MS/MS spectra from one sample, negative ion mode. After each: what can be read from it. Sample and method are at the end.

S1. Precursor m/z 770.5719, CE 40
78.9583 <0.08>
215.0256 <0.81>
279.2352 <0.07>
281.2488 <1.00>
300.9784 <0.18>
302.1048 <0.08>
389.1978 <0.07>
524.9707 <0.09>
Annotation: Ion formula probably C43H81NO8P-. Retention 10.3 min.

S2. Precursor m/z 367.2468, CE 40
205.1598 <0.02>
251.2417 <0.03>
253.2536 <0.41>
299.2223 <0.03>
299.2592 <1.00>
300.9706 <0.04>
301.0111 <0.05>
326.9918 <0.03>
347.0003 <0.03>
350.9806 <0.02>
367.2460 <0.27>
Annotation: Ion formula probably C21H35O5-. Retention 10.3 min.

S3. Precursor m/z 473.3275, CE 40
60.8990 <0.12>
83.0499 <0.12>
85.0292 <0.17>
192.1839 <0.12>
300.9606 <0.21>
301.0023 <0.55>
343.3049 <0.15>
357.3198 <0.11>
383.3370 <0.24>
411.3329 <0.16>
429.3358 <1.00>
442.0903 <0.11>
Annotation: Ion formula probably C29H45O5-. Retention 10.3 min.

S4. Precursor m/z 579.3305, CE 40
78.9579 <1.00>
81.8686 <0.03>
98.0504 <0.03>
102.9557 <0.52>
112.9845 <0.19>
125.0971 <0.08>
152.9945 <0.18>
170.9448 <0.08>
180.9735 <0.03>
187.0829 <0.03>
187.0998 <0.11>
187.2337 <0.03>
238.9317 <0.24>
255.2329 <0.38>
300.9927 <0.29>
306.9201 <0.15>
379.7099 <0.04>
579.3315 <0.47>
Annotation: A weak lead: PA 25:1;O2, C28H53O10P, [M-H]-. The spectrum may be mixed. Retention 10.3 min.

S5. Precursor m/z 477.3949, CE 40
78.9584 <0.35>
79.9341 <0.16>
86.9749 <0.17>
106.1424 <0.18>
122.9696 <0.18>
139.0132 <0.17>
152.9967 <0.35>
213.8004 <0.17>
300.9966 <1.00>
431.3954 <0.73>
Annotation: Ion formula probably C30H53O4-. This ion alone may not settle the call. Some main peaks are unassigned, so the spectrum may be mixed. Retention 10.3 min.

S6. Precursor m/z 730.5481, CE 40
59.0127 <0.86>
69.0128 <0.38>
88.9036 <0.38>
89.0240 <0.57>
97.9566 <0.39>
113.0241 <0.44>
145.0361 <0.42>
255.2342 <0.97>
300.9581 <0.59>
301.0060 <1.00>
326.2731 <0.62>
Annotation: Ion formula probably C40H76NO10-. The spectrum may be mixed. Retention 10.3 min.

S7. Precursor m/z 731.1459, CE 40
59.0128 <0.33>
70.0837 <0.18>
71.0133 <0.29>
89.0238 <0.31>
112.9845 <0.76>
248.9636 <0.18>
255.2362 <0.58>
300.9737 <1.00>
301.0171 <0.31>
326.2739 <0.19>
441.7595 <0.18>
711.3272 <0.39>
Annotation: Not annotated. Retention 10.3 min.

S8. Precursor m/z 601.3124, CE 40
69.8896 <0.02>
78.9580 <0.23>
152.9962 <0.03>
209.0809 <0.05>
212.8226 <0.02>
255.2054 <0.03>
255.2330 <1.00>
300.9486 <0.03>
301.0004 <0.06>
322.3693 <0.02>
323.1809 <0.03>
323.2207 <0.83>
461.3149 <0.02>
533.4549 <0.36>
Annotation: Ion formula probably C28H51NaO10P-. This ion alone may not settle the call. The spectrum may be mixed. Retention 10.4 min.

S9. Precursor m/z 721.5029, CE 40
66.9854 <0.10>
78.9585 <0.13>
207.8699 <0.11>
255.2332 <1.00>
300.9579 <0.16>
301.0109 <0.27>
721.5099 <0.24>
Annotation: Ion formula probably C38H74O10P-. A better scan would help confirm this. Retention 10.4 min.

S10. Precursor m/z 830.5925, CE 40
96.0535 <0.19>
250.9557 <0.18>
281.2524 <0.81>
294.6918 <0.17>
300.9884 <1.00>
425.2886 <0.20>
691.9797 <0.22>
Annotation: Ion formula probably C45H85NO10P-. Some main peaks are unassigned, so the spectrum may be mixed. Retention 10.4 min.

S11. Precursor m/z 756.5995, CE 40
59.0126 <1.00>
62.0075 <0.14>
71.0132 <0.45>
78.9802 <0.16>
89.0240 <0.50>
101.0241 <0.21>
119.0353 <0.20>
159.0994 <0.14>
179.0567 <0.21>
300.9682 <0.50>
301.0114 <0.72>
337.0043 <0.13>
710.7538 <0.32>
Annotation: A weak lead: HexCer 37:1;O3, C43H83NO9, [M-H]-. Retention 10.4 min.
Peak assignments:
59.0126: C2H3O2-
71.0132: C3H3O2-
89.0240: C3H5O3-
101.0241: C4H5O3-
179.0567: C9H9NO3-•

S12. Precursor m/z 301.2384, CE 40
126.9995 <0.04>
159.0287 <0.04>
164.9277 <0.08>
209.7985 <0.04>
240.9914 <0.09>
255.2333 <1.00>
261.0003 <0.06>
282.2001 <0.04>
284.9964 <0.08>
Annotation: The ion is C17H33O4-. Retention 10.4 min.

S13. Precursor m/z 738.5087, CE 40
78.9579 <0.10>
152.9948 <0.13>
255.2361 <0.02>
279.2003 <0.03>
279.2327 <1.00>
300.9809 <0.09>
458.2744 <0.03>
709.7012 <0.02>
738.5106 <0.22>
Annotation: Ion formula probably C41H73NO8P-. A better scan would help confirm this. Retention 10.4 min.

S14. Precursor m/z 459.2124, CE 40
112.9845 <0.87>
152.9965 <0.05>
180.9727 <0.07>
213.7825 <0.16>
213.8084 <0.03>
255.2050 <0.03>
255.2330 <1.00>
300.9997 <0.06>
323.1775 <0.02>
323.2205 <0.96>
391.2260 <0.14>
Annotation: Ion formula probably C20H37NaO8P-. This ion alone may not settle the call. The spectrum may be mixed. Retention 10.4 min.
Peak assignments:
112.9845: C2H2NaO4-
323.2205: C19H31O4-

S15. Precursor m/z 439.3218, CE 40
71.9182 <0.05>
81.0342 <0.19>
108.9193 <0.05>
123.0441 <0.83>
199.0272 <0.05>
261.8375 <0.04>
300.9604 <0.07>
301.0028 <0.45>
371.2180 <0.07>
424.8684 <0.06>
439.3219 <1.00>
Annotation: No annotation. Retention 10.4 min.

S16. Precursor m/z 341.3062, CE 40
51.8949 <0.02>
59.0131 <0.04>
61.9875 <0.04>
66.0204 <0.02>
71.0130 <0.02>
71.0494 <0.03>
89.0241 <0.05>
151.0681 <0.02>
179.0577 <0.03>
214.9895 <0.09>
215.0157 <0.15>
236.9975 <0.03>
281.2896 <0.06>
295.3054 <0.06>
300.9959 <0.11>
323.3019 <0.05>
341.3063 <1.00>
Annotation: No annotation. Retention 10.4 min.

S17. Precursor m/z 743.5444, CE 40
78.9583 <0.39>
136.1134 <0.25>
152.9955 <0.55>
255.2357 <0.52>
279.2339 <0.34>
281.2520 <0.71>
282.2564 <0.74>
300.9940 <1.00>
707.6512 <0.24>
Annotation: Ion formula probably C41H77NO8P-. The selected precursor is its M+1 isotope peak. Retention 10.4 min.

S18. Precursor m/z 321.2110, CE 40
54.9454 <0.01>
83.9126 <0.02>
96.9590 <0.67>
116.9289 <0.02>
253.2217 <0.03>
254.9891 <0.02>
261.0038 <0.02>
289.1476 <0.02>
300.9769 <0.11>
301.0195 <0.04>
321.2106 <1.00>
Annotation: Ranked ion formulas (unconfirmed): C16H33O4S- (34% of fragment height). Retention 10.4 min.

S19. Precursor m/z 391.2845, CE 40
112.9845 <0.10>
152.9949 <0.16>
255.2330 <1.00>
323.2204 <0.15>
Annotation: The ion is C24H39O4-. This ion alone may not settle the call. The spectrum may be mixed. Retention 10.4 min.

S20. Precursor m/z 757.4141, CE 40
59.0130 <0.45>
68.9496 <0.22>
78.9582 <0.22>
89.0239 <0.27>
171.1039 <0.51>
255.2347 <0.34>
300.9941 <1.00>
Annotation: No annotation. Retention 10.4 min.

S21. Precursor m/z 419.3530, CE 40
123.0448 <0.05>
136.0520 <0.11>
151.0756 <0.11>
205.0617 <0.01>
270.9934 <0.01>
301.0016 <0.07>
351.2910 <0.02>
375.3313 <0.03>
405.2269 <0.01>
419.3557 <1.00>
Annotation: Unknown. Retention 10.4 min.

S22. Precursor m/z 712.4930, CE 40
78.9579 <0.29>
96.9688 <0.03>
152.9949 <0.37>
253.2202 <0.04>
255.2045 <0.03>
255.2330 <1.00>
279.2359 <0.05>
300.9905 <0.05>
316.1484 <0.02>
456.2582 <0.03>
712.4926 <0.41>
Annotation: Likely formula C39H72NO8P ([M-H]-, ion C39H71NO8P-). Retention 10.5 min.

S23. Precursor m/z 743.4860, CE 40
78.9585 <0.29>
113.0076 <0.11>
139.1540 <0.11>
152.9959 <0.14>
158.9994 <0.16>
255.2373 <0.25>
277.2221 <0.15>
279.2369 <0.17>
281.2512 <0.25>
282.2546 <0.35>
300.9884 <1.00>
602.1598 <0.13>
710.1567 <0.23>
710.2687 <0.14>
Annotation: Ion formula probably C40H72O10P-. The spectrum may be mixed. Retention 10.5 min.

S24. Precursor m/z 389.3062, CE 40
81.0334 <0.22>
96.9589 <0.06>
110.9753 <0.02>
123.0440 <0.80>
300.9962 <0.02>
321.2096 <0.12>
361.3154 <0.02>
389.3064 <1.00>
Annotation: Ranked ion formulas (unconfirmed): C25H41O3- (54% of fragment height). The first would be C25H42O3 as [M-H]-. Assuming C25H41O3-: main product ions: 123.0440 C7H7O2-, 81.0334 C5H5O-. Retention 10.5 min.

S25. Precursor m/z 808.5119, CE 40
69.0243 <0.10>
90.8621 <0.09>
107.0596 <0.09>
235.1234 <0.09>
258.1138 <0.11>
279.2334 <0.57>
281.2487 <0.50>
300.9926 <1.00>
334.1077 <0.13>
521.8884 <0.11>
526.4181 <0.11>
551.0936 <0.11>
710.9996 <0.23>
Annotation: Ion formula probably C42H76NNaO10P-. This ion alone may not settle the call. Retention 10.5 min.

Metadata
Sample origin: Triticum aestivum
MS platform: Thermo Q Exactive HF-X Orbitrap
Method: negative polarity, C18
Material: grain
Strain: Zhengmai 7698
Extract: 80% methanol
Sample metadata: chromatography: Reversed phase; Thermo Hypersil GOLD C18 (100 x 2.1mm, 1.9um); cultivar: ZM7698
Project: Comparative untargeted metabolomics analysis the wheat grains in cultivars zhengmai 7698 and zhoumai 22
